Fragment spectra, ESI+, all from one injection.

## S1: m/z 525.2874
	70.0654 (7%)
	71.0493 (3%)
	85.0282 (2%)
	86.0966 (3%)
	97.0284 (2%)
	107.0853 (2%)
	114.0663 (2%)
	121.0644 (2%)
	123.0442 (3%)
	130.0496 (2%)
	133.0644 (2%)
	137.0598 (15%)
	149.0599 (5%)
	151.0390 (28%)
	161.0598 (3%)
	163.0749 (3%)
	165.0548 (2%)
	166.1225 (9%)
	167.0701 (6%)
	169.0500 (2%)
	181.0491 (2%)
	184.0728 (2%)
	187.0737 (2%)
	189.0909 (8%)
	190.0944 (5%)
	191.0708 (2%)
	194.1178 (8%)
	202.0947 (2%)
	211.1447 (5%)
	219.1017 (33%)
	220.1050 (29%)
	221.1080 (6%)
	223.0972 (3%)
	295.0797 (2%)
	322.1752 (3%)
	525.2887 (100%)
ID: Small ions: 130.0496 C5H8NO3+, 123.0442 C7H7O2+, 107.0853 C8H11+, 97.0284 C5H5O2+, 86.0966 C5H12N+, 85.0282 C4H5O2+, 71.0493 C4H7O+, 70.0654 C4H8N+. Possible markers: 70.0654 (proline immonium). Retention time: 123 s.

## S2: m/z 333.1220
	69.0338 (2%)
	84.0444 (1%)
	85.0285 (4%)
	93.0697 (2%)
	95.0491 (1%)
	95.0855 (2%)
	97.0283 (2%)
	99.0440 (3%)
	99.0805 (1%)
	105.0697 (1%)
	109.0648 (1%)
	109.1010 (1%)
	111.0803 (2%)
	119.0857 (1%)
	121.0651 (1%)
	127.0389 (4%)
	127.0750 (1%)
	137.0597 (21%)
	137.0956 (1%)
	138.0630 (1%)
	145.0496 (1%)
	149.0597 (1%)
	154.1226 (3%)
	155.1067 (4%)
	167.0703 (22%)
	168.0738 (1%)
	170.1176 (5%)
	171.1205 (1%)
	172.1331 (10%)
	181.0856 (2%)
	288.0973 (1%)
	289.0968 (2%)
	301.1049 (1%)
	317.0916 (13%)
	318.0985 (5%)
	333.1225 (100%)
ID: Small ions: 170.1176 C9H16NO2+, 155.1067 C9H15O2+, 154.1226 C9H16NO+, 127.0389 C6H7O3+, 121.0651 C8H9O+, 109.1010 C8H13+, 109.0648 C7H9O+, 97.0283 C5H5O2+, 95.0855 C7H11+, 93.0697 C7H9+, 85.0285 C4H5O2+, 84.0444 C4H6NO+, 69.0338 C4H5O+. Formula candidates: C12H21N4O5S+ (97% of fragment height); C20H17N2O3+ (90% of fragment height). Retention time: 125 s.

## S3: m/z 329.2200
	60.0560 (8%)
	67.0545 (2%)
	70.0654 (18%) <C4H8N+>
	71.0494 (3%) <C4H7O+>
	72.0810 (3%) <C4H10N+>
	89.0597 (2%)
	93.0698 (4%) <C7H9+>
	95.0855 (14%) <C7H11+>
	99.0439 (2%) <C5H7O2+>
	109.1011 (7%) <C8H13+>
	112.0869 (11%) <C5H10N3+>
	113.0709 (2%) <C5H9N2O+>
	114.1025 (3%) <C5H12N3+>
	115.0865 (5%) <C5H11N2O+>
	116.0705 (12%) <C5H10NO2+>
	119.0855 (6%) <C9H11+>
	130.0974 (4%) <C5H12N3O+>
	137.0960 (10%) <C9H13O+>
	153.1019 (2%) <C8H13N2O+>
	154.1226 (3%) <C9H16NO+>
	155.1066 (47%) <C9H15O2+>
	156.1101 (2%)
	157.1087 (2%)
	158.0924 (26%) <C6H12N3O2+>
	175.1189 (42%) <C6H15N4O2+>
	197.1648 (2%) <C11H21N2O+>
	208.1697 (2%) <C13H22NO+>
	250.1912 (2%) <C14H24N3O+ loss of CH5NO3>
	251.1751 (5%) <C14H23N2O2+ loss of CH6N2O2>
	267.2175 (3%) <C14H27N4O+ loss of CH2O3>
	269.1854 (2%) <C14H25N2O3+ loss of CH4N2O>
	270.1690 (3%) <C14H24NO4+ loss of CH5N3>
	294.1802 (4%) <C15H24N3O3+ loss of H2O + NH3>
	311.2064 (4%) <C15H27N4O3+ loss of H2O>
	312.1904 (4%) <C15H26N3O4+ loss of NH3>
	329.2179 (100%) <C15H29N4O4+ precursor>
ID: Likely formula C15H28N4O4 ([M+H]+, ion C15H29N4O4+). Retention time: 127 s.

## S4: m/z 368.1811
	70.0662 (3%)
	71.0865 (3%)
	81.0708 (2%)
	93.0698 (2%)
	95.0491 (2%)
	95.0856 (2%)
	97.0284 (6%) <C5H5O2+>
	99.0441 (5%) <C5H7O2+>
	99.0804 (14%) <C6H11O+>
	105.0706 (1%)
	107.0853 (2%)
	109.0284 (6%) <C6H5O2+>
	109.0648 (3%)
	123.0805 (3%)
	125.0961 (2%)
	127.0391 (3%)
	127.0759 (1%)
	137.0595 (4%)
	137.0967 (2%)
	143.1066 (18%) <C8H15O2+>
	148.0505 (5%) <C7H6N3O+>
	149.0962 (4%) <C10H13O+>
	153.0910 (2%)
	163.1121 (1%)
	165.0905 (2%)
	167.0709 (1%)
	171.1019 (2%)
	183.1023 (2%)
	189.1280 (2%)
	218.1288 (43%) <C12H16N3O+>
	219.1324 (2%)
	236.1392 (100%) <C12H18N3O2+>
	237.1425 (6%)
	349.2006 (2%)
	350.1985 (2%)
	351.2177 (2%)
ID: Likely formula C17H25N3O6 ([M+H]+, ion C17H26N3O6+). Likely class: Pyrimidine nucleosides. Retention time: 129 s.
Structure candidates for C17H25N3O6 [M+H]+, most likely first: CCCCCC(O)c1cnc2ccn(C3OC(CO)C(O)C3O)c(=O)n12 (in silico), p=0.15 | other, p=0.85

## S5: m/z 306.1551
	67.0545 (1%)
	71.0858 (6%) <C5H11+>
	81.0701 (1%)
	87.0440 (1%)
	91.0542 (1%)
	93.0697 (1%)
	95.0854 (1%)
	97.0648 (1%)
	99.0440 (1%)
	99.0804 (3%) <C6H11O+>
	105.0697 (1%)
	107.0854 (2%)
	109.1012 (3%) <C8H13+>
	119.0857 (1%)
	125.0961 (1%)
	133.1011 (5%) <C10H13+>
	135.0806 (1%)
	136.0617 (53%) <C5H6N5+>
	137.0589 (1%)
	138.0912 (2%)
	151.1116 (3%) <C10H15O+>
	152.0702 (1%)
	161.0959 (2%)
	164.0704 (5%) <C9H10NO2+>
	169.1221 (1%)
	179.1066 (2%)
	182.0813 (1%)
	197.1170 (1%)
	215.1279 (2%) <C12H15N4+ loss of C2H5NO3>
	253.1441 (1%)
	262.1652 (1%)
	271.1538 (3%)
	288.1446 (6%) <C14H18N5O2+ loss of H2O>
	288.1928 (1%)
	289.1662 (2%)
	306.1553 (100%) <C14H20N5O3+ precursor>
ID: Best ion formula, uncertain: C14H20N5O3+. Retention time: 132 s.
Structure candidates for C14H19N5O3 [M+H]+, most likely first: C=CC(C)CC1OC(n2cnc3c(N)ncnc32)C(O)C1O, p=0.05 | Nc1ncnc2c1ncn2C1C=C(CO)C(CO)C1CCO, p=0.04 | Nc1ncnc2c1ncn2C1CC2(O)CCCC2(O)CC1O, p=0.03 | CC1(C)OC2C(CO)CC(n3cnc4c(N)ncnc43)C2O1, p=0.03 | other, p=0.85

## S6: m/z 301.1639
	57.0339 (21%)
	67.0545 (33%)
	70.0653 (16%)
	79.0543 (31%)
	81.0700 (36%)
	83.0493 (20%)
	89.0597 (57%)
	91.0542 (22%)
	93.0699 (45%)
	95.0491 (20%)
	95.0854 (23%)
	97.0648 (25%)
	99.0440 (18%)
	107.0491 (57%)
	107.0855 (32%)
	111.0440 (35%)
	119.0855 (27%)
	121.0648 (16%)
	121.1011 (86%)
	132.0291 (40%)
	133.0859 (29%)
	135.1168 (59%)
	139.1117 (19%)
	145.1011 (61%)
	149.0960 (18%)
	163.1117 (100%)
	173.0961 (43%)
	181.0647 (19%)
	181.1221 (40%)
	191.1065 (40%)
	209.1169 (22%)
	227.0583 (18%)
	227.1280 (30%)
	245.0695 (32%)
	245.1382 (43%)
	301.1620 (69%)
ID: Mass differences fit C6H10O5 to 139.1117, C6H12O6 to 121.1011. Small ions: 145.1011 C11H13+, 139.1117 C9H15O+, 135.1168 C10H15+, 133.0859 C6H13O3+, 121.1011 C9H13+, 121.0648 C8H9O+, 119.0855 C9H11+, 111.0440 C6H7O2+, 107.0855 C8H11+, 107.0491 C7H7O+, 99.0440 C5H7O2+, 97.0648 C6H9O+, 95.0854 C7H11+, 95.0491 C6H7O+, 93.0699 C7H9+, 91.0542 C7H7+, 89.0597 C4H9O2+, 83.0493 C5H7O+, 81.0700 C6H9+, 79.0543 C6H7+, 70.0653 C4H8N+, 67.0545 C5H7+, 57.0339 C3H5O+. Possible markers: 133.0859 (polyethylene glycol unit), 91.0542 (benzyl or tropylium), 89.0597 (polyethylene glycol unit). Retention time: 133 s.

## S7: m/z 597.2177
	69.0337 (3%)
	81.0335 (7%) <C5H5O+>
	85.0284 (7%) <C4H5O2+>
	97.0283 (3%)
	107.0490 (8%) <C7H7O+>
	127.0388 (8%) <C6H7O3+>
	145.0646 (8%) <C10H9O+>
	159.0803 (5%) <C11H11O+>
	161.0595 (3%)
	167.0702 (57%) <C9H11O3+>
	173.0596 (39%) <C11H9O2+>
	181.0493 (34%) <C9H9O4+>
	187.0751 (9%) <C12H11O2+>
	190.0621 (11%) <C11H10O3+•>
	193.0858 (2%)
	203.0701 (5%) <C12H11O3+>
	205.0858 (71%) <C12H13O3+>
	217.0858 (24%) <C13H13O3+>
	218.0571 (3%)
	219.1015 (6%) <C13H15O3+>
	221.0804 (4%) <C12H13O4+>
	233.0806 (100%) <C13H13O4+>
	234.0838 (5%)
	235.0960 (13%) <C13H15O4+>
	245.0800 (2%)
	247.0961 (5%) <C14H15O4+>
	263.0906 (26%) <C14H15O5+>
	265.1065 (12%) <C14H17O5+>
	330.1091 (3%)
	383.1484 (4%)
	387.1435 (3%)
	399.1439 (3%)
	401.1593 (3%)
	417.1540 (23%) <C22H25O8+>
	418.1573 (3%)
	447.3468 (2%)
ID: [M+H]+ of C28H36O14; a weak lead is COc1cc(C(=O)C2COC(c3cc(OC)c(OC4OC(CO)C(O)C(O)C4O)c(OC)c3)C2CO)cc(OC)c1O or something close to it. Retention time: 135 s.

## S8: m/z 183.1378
	67.0545 (6%) <C5H7+>
	71.0494 (36%) <C4H7O+>
	81.0700 (15%) <C6H9+>
	83.0492 (3%)
	85.0648 (4%)
	89.0597 (27%)
	93.0698 (7%) <C7H9+ loss of C4H10O2>
	95.0491 (16%) <C6H7O+ loss of C5H12O>
	95.0855 (73%) <C7H11+ loss of C4H8O2>
	97.0648 (9%) <C6H9O+ loss of C5H10O>
	99.0440 (7%) <C5H7O2+ loss of C6H12>
	107.0854 (10%) <C8H11+ loss of C3H8O2>
	109.0646 (5%) <C7H9O+ loss of C4H10O>
	109.1011 (4%) <C8H13+ loss of C3H6O2>
	113.9636 (17%)
	119.0855 (4%) <C9H11+ loss of C2H8O2>
	121.1011 (10%) <C9H13+ loss of C2H6O2>
	123.0440 (19%)
	123.0804 (15%) <C8H11O+ loss of C3H8O>
	123.1167 (100%) <C9H15+ loss of C2H4O2>
	124.1201 (5%)
	125.0596 (13%) <C7H9O2+ loss of C4H10>
	125.0960 (31%) <C8H13O+ loss of C3H6O>
	131.9742 (6%)
	137.0960 (10%) <C9H13O+ loss of C2H6O>
	140.0468 (5%)
	141.1272 (36%) <C9H17O+ loss of C2H2O>
	142.0644 (3%)
	147.0805 (4%)
	151.0693 (10%)
	155.0703 (7%)
	159.9690 (3%)
	165.0909 (12%)
	165.1270 (8%) <C11H17O+ loss of H2O>
	165.1388 (10%)
	183.1374 (9%) <C11H19O2+ precursor>
ID: Likely formula C11H18O2 ([M+H]+, ion C11H19O2+). Retention time: 135 s.

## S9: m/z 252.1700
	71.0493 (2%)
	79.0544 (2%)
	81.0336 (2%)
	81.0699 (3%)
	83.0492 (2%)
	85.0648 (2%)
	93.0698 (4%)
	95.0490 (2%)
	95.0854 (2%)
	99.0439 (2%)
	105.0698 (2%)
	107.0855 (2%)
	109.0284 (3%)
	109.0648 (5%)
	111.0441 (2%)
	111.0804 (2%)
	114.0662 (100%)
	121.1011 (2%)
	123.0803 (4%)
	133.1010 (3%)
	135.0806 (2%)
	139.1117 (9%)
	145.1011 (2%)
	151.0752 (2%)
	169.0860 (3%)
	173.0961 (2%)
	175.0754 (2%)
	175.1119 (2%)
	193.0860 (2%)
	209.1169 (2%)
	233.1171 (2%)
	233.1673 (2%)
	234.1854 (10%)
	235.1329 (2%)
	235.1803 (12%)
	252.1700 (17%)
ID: Small ions: 139.1117 C9H15O+, 114.0662 C4H8N3O+, 109.0648 C7H9O+. Formula candidates: C13H22N3O2+ (75% of fragment height). Retention time: 136 s.

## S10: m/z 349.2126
	81.0701 (1%)
	93.0700 (1%)
	95.0490 (1%)
	95.0854 (1%)
	99.0439 (3%)
	107.0854 (2%)
	109.0646 (1%)
	111.0805 (1%)
	121.1011 (1%)
	126.1277 (2%)
	136.0618 (1%)
	152.1069 (8%) <C9H14NO+>
	167.0704 (1%)
	170.1175 (100%) <C9H16NO2+>
	171.1211 (3%)
	172.0758 (2%)
	174.0911 (2%)
	180.1015 (3%)
	190.0860 (7%) <C11H12NO2+>
	192.1017 (2%)
	218.0812 (3%)
	222.1487 (2%)
	236.0915 (22%) <C12H14NO4+>
	237.0947 (1%)
	268.1537 (11%) <C14H22NO4+ loss of C5H7N>
	331.2015 (1%)
	349.2143 (5%) <C19H29N2O4+ precursor>
ID: Likely formula C19H28N2O4 ([M+H]+, ion C19H29N2O4+). Retention time: 137 s.

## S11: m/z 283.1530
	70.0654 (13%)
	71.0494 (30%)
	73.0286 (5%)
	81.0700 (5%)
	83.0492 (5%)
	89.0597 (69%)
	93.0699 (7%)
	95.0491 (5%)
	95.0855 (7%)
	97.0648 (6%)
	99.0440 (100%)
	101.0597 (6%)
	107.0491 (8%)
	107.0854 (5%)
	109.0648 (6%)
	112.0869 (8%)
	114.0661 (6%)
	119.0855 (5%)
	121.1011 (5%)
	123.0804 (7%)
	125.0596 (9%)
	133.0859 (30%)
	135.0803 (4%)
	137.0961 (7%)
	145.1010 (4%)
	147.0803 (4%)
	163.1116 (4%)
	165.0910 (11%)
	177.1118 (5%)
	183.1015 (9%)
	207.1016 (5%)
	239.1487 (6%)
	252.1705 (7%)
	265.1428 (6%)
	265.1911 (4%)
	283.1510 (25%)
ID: Small ions: 137.0961 C9H13O+, 133.0859 C6H13O3+, 125.0596 C7H9O2+, 123.0804 C8H11O+, 114.0661 C4H8N3O+, 112.0869 C5H10N3+, 109.0648 C7H9O+, 107.0854 C8H11+, 107.0491 C7H7O+, 101.0597 C5H9O2+, 99.0440 C5H7O2+, 97.0648 C6H9O+, 95.0855 C7H11+, 93.0699 C7H9+, 89.0597 C4H9O2+, 81.0700 C6H9+, 71.0494 C4H7O+, 70.0654 C4H8N+. Possible markers: 133.0859 (polyethylene glycol unit), 89.0597 (polyethylene glycol unit). Retention time: 138 s.

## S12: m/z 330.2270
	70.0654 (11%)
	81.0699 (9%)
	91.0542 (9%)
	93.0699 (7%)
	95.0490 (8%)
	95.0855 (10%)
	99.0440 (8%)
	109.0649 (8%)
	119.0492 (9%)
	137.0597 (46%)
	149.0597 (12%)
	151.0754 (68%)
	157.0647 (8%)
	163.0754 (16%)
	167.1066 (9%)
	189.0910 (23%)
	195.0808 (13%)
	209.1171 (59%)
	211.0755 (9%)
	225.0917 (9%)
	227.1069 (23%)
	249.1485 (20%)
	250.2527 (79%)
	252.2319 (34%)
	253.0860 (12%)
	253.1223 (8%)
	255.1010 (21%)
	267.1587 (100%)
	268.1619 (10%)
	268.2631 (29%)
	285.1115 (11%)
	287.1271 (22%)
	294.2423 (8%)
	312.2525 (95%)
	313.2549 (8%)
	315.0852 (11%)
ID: Composition C17H32NO5+; not identified further. A better scan would help confirm this. Retention time: 139 s.

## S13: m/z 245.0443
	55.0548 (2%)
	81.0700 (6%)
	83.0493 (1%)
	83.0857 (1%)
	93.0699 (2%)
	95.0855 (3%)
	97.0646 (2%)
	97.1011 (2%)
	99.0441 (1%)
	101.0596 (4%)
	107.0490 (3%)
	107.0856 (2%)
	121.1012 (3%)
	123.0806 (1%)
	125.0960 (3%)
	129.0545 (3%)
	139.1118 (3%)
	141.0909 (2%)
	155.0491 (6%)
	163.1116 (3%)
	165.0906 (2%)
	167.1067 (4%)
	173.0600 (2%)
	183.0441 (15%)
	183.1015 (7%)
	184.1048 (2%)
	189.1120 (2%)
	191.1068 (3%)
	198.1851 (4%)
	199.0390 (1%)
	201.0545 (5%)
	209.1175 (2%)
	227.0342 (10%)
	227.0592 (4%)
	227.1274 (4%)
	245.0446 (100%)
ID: Composition C13H9O5+; not identified further. Retention time: 140 s.

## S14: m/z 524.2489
	71.0494 (24%) <C4H7O+>
	85.0285 (41%) <C4H5O2+>
	121.0649 (4%) <C8H9O+>
	129.0546 (20%) <C6H9O3+>
	137.0597 (51%) <C8H9O2+>
	149.0598 (13%) <C9H9O2+>
	151.0754 (82%) <C9H11O2+>
	161.0600 (8%) <C10H9O2+>
	163.0753 (30%) <C10H11O2+>
	164.0918 (8%) <C6H14NO4+>
	167.0700 (7%) <C9H11O3+>
	175.0750 (13%) <C11H11O2+>
	177.0550 (6%) <C10H9O3+>
	177.0909 (30%) <C11H13O2+>
	179.0704 (8%) <C10H11O3+>
	181.0498 (14%) <C9H9O4+>
	181.0852 (5%) <C10H13O3+>
	189.0908 (33%) <C12H13O2+>
	191.0696 (6%) <C11H11O3+>
	195.1016 (7%) <C11H15O3+>
	203.0697 (5%) <C12H11O3+>
	207.1012 (6%) <C12H15O3+>
	209.0805 (13%) <C11H13O4+>
	227.1069 (11%) <C15H15O2+>
	253.1222 (7%) <C17H17O2+>
	255.1014 (17%) <C16H15O3+>
	281.1161 (9%) <C18H17O3+>
	285.1115 (15%) <C17H17O4+>
	287.1273 (58%) <C17H19O4+>
	288.1301 (5%)
	311.1268 (5%)
	313.1425 (44%) <C19H21O4+>
	331.1536 (100%) <C19H23O5+>
	332.1572 (8%)
	343.1540 (6%) <C20H23O5+>
	447.3466 (7%)
ID: [M+NH4]+ of C26H34O10; a weak lead is COc1ccc(C2Oc3c(OC)cc(CCCO)cc3C2COC2OC(C)C(O)C(O)C2O)cc1O or something close to it. Retention time: 141 s.
Structure candidates for C26H34O10 [M+NH4]+, most likely first: Icariside E4, COc1cc(C2Oc3c(OC)cc(CCCO)cc3C2CO)ccc1OC1OC(C)C(O)C(O)C1O, p=0.30 | Dihydrodehydrodiconiferyl alcohol 9-O-, COc1cc(C2Oc3c(OC)cc(CCCO)cc3C2COC2OC(C)C(O)C(O)C2O)ccc1O, p=0.07 | COc1ccc(C2Oc3c(OC)cc(CCCO)cc3C2COC2OC(C)C(O)C(O)C2O)cc1O, p=0.03 | other, p=0.60

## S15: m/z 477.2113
	71.0494 (12%) <C4H7O+>
	85.0285 (16%) <C4H5O2+>
	89.0598 (59%) <C4H9O2+>
	95.0492 (8%) <C6H7O+>
	99.0439 (11%) <C5H7O2+>
	107.0491 (11%) <C7H7O+>
	107.0856 (9%) <C8H11+>
	109.0647 (8%) <C7H9O+>
	123.0804 (8%) <C8H11O+>
	125.0963 (12%) <C8H13O+>
	133.0650 (7%) <C9H9O+>
	133.0859 (35%) <C6H13O3+>
	137.0597 (100%) <C8H9O2+>
	149.0594 (7%) <C9H9O2+>
	151.0388 (10%) <C8H7O3+>
	151.0753 (31%) <C9H11O2+>
	161.0596 (11%) <C10H9O2+>
	163.0755 (11%) <C10H11O2+>
	167.0701 (8%) <C9H11O3+>
	175.0753 (31%) <C11H11O2+>
	177.0552 (9%) <C10H9O3+>
	177.0909 (10%) <C11H13O2+>
	177.1123 (8%) <C8H17O4+>
	189.0910 (13%) <C12H13O2+>
	191.0698 (7%) <C11H11O3+>
	193.0858 (7%) <C11H13O3+>
	195.1016 (16%) <C11H15O3+>
	203.0698 (9%) <C12H11O3+>
	203.1062 (7%) <C13H15O2+>
	221.0814 (11%) <C12H13O4+>
	249.0746 (7%) <C13H13O5+>
	281.0997 (10%)
	311.1277 (7%) <C19H19O4+>
	331.1553 (7%) <C19H23O5+>
	367.1542 (14%) <C22H23O5+>
	447.3460 (8%)
ID: Likely formula C25H32O9 ([M+H]+, ion C25H33O9+). A better scan would help confirm this. Retention time: 141 s.

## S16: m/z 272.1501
	56.0499 (1%) <C3H6N+>
	59.0496 (1%) <C3H7O+>
	71.0858 (1%) <C5H11+>
	101.0597 (1%)
	109.0647 (1%) <C7H9O+>
	165.0698 (1%)
	172.0617 (1%) <C8H6N5+>
	172.1331 (2%)
	173.0696 (12%) <C8H7N5+•>
	174.0774 (12%) <C8H8N5+ loss of C6H10O>
	183.0806 (1%)
	184.0840 (1%)
	191.1066 (1%)
	211.0757 (1%)
	212.0791 (1%)
	219.1017 (1%)
	237.1124 (1%) <C14H13N4+ loss of H2O + NH3>
	253.1913 (1%)
	254.1732 (1%)
	255.1230 (1%) <C14H15N4O+ loss of NH3>
	272.1502 (100%) <C14H18N5O+ precursor>
ID: Likely 1,N6-4-Oxo-(2E)-nonenal-adenine, CCCCCC(=O)Cc1cnc2c3[nH]cnc3ncn12 (C14H17N5O, [M+H]+). Retention time: 141 s.
Structure candidates for C14H17N5O [M+H]+, most likely first: 1,N6-4-Oxo-(2E)-nonenal-adenine, CCCCCC(=O)Cc1cnc2c3[nH]cnc3ncn12, p=0.76 | other, p=0.24

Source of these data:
Source given for the study: environmental samples
Acquired on: Q Exactive
Preparation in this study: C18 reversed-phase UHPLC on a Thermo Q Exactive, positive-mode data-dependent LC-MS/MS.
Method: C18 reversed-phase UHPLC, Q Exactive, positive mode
Study: EMP 500 Metabolomics
